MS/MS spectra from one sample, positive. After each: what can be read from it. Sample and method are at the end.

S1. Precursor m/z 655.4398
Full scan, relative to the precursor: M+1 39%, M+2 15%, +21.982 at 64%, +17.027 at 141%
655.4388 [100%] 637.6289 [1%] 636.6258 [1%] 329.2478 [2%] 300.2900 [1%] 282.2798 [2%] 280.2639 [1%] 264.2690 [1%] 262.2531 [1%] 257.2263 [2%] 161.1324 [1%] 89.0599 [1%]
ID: The ion is C34H64NaO10+. This ion alone may not settle the call. RT = 426 s CE 30.

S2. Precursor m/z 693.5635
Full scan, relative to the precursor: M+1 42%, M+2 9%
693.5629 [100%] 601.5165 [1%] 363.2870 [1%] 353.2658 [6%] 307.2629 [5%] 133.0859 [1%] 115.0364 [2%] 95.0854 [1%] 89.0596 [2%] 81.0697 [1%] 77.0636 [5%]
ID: Best ion formula, uncertain: C40H78NaO7+. Estimated probability 0.82. RT = 427 s CE 30.
Peak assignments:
693.5629: precursor
601.5165: C37H70NaO4+ loss of C3H8O3
363.2870: C21H40NaO3+
353.2658: C19H38NaO4+
307.2629: C20H35O2+
115.0364: C3H8NaO3+
95.0854: C7H11+
81.0697: C6H9+

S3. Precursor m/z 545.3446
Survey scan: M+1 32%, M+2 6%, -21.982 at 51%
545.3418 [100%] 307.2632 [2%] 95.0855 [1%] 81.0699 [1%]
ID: [M+Na]+ of C30H50O7; best candidate, uncertain: CC(C)C1=CC2=CCC3C(C)(C(=O)OCCOCCOCCOCCOCCO)CCCC3(C)C2CC1. This ion alone may not settle the call. Estimated probability 0.64. RT = 427 s CE 30.
Peak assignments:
545.3418: precursor
307.2632: C20H35O2+
95.0855: C7H11+
81.0699: C6H9+

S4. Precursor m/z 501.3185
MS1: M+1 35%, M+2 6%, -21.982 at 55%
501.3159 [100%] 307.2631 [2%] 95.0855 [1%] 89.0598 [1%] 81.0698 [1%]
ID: Ion C28H46NaO6+, likely [M+Na]+ of C28H46O6; structure open. Class: Prenol lipids. This ion alone may not settle the call. Estimated probability 0.88. RT = 427 s CE 30.
Peak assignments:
501.3159: precursor
307.2631: C20H35O2+ loss of C8H11NaO4
95.0855: C7H11+
81.0698: C6H9+

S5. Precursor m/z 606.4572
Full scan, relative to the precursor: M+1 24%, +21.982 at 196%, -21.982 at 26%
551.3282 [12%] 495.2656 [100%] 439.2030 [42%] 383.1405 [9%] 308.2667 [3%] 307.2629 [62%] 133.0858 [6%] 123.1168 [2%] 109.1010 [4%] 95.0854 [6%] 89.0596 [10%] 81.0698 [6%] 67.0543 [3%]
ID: The ion is C32H64NO9+. A better scan would help confirm this. Much of the strong signal is not assigned to this ion. RT = 427 s CE 30.

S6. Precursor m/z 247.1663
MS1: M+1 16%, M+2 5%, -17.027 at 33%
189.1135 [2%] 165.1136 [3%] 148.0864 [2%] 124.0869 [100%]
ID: Best ion formula, uncertain: C12H19N6+. Estimated probability 0.74. RT = 427 s CE 30.
Peak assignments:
124.0869: C6H10N3+ loss of C6H9N3

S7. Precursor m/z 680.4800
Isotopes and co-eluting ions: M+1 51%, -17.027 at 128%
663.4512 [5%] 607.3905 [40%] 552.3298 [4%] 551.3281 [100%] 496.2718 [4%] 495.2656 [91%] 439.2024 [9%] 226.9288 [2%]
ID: [M+NH4]+ of C42H63O4P; best candidate, uncertain: Tris(2,4-di-tert-butylphenyl)phosphate, CC(C)(C)c1ccc(OP(=O)(Oc2ccc(C(C)(C)C)cc2C(C)(C)C)Oc2ccc(C(C)(C)C)cc2C(C)(C)C)c(C(C)(C)C)c1. Estimated probability 0.63. RT = 428 s CE 30.
Possible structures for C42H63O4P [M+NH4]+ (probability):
Tris(2,4-di-tert-butylphenyl)phosphate, CC(C)(C)c1ccc(OP(=O)(Oc2ccc(C(C)(C)C)cc2C(C)(C)C)Oc2ccc(C(C)(C)C)cc2C(C)(C)C)c(C(C)(C)C)c1: 63%
something else: 37%
Peak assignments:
607.3905: C38H56O4P+ loss of C4H11N
551.3281: C34H48O4P+ loss of C8H19N
495.2656: C30H40O4P+ loss of C12H27N
439.2024: C26H32O4P+

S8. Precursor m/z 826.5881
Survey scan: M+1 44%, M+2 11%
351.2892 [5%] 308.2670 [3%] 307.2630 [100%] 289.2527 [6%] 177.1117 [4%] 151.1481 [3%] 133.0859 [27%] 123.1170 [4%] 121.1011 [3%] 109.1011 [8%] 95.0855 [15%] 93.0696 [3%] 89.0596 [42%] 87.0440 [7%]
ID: Ion C42H84NO14+, likely [M+NH4]+ of C42H80O14; structure open. Estimated probability 0.77. RT = 428 s CE 30.
Possible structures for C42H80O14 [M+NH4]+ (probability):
CCCCCC=CCC=CCCCCCCCC(=O)OCCOCCOCCOCCOCCOCCOCCOCCOCCOCCOCCOCCO (in silico): 18%
something else: 82%
Peak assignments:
351.2892: C22H39O3+
307.2630: C20H35O2+
289.2527: C20H33O+
177.1117: C8H17O4+
133.0859: C6H13O3+
123.1170: C9H15+
109.1011: C8H13+
95.0855: C7H11+
89.0596: C4H9O2+
87.0440: C4H7O2+

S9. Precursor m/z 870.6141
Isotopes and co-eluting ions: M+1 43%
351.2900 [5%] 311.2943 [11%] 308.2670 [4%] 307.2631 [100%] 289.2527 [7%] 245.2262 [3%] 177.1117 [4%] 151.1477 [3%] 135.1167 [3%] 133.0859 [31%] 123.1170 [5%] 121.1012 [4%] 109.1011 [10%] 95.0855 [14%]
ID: By mass alone: 133.0859 C6H13O3+, 123.1170 C9H15+, 109.1011 C8H13+, 95.0855 C7H11+. No formula scored well. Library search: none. RT = 428 s CE 30.

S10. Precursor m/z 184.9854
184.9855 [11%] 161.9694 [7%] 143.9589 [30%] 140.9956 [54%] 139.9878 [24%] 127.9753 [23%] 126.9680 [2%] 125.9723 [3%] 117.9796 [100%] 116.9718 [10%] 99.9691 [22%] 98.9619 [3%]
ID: Likely inorganic or metal-containing ion. Estimated probability 0.80. RT = 428 s CE 30.

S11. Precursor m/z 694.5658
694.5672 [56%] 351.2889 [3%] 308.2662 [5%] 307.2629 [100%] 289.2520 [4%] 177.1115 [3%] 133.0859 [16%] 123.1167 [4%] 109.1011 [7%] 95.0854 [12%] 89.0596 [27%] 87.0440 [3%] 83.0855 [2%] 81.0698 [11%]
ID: Best ion formula, uncertain: C40H78NaO7+. What was isolated is the M+1 isotope of that ion. Estimated probability 0.63. The spectrum may be mixed. RT = 428 s CE 30.

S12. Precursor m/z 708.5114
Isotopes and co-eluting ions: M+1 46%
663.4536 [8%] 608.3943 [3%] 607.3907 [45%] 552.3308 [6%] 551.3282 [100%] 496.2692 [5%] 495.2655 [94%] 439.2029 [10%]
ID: Formula candidates: C44H71NO4P+ 0.38. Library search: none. RT = 429 s CE 30.

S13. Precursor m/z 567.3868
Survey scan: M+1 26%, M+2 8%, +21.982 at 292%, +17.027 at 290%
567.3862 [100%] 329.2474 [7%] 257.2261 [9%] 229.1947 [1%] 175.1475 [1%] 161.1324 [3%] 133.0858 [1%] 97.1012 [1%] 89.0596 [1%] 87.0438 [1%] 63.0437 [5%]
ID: Tentatively CCCCCC=CCC=CCCCCCCCC(=O)OCCOCCOCCOCCOCCOCCO or a related isomer (C30H56O8, [M+Na]+). This ion alone may not settle the call. Estimated probability 0.59. RT = 429 s CE 30.
Peak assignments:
567.3862: precursor
257.2261: C19H29+
229.1947: C17H25+
175.1475: C13H19+
161.1324: C12H17+
97.1012: C7H13+
87.0438: C4H7O2+
63.0437: C2H7O2+

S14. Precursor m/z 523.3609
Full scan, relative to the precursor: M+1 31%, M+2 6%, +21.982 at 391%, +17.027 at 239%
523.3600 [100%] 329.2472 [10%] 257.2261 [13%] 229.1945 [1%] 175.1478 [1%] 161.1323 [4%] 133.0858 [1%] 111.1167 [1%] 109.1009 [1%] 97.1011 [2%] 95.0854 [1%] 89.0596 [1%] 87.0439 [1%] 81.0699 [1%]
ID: Ion C28H52NaO7+, likely [M+Na]+ of C28H52O7; structure open. This ion alone may not settle the call. Estimated probability 0.90. RT = 429 s CE 30.
Peak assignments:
523.3600: precursor
257.2261: C19H29+
229.1945: C17H25+
175.1478: C13H19+
161.1323: C12H17+
111.1167: C8H15+
109.1009: C8H13+
97.1011: C7H13+
95.0854: C7H11+
87.0439: C4H7O2+
81.0699: C6H9+

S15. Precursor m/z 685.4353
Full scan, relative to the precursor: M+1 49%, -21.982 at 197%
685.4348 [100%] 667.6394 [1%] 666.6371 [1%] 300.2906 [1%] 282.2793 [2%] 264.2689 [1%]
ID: The ion is C42H63NaO4P+. This ion alone may not settle the call. RT = 429 s CE 30.

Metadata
Source: Lacticaseibacillus casei
Acquired on: Thermo Orbitrap Exploris 120
Run details: dose: 1.5 mM; method: positive ion mode, reversed phase; time: 2 hours; medium: MRS; genotype: evolved strain; material: bacterial cells; treatment: hydrogen peroxide oxidative stress
Title: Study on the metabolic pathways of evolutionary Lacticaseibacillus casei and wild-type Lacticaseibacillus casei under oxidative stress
